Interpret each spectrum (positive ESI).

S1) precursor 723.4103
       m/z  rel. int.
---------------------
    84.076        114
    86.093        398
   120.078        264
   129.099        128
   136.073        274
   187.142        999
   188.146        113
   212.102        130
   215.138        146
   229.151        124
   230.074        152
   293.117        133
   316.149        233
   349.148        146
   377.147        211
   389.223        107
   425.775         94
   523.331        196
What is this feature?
Not annotated. tR 4.8 min.

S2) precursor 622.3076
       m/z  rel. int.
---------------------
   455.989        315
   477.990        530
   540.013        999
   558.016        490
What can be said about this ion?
Ion formula probably C29H50O12P+. The selected precursor is its M+1 isotope peak. tR 6.2 min.

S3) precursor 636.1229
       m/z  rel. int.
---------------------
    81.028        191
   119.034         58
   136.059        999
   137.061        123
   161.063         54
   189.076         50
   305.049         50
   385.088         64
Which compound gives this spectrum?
C20H28N7O13P2+; most likely C20H27N7O13P2 as [M+H]+. No structure assigned. Likely class: Pyrimidine nucleotides. tR 1.5 min.
Ranked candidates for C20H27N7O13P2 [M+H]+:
- Cc1cn(C2CC(O)C(COP(=O)(O)OC3CC(n4cnc5c(N)ncnc54)OC3COP(=O)(O)O)O2)c(=O)[nH]c1=O, p=0.12
- Cc1cn(C2CC(OP(=O)(O)OCC3OC(n4cnc5c(N)ncnc54)CC3O)C(COP(=O)(O)O)O2)c(=O)[nH]c1=O, p=0.03
- none of these, p=0.85
Assigned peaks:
- 119.034 = C4H7O4+

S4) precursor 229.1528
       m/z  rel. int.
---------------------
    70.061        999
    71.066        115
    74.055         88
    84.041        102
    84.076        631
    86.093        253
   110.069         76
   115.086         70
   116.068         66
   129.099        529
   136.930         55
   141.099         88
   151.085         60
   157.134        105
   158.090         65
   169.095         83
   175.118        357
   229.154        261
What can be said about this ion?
Low-mass fragments fit 157.134 C8H17N2O+, 115.086 C5H11N2O+. tR 1.4 min.

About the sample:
Sample origin: Homo sapiens
Mass spectrometer: maXis
Preparation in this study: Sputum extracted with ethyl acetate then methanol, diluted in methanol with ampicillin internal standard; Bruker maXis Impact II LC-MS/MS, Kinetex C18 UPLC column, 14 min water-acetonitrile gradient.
Clinical group: cystic fibrosis
Material: sputum
Method: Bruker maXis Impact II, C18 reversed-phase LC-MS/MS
Extract: ethyl acetate and methanol
Project: Longitudinal CF Sputum Samples
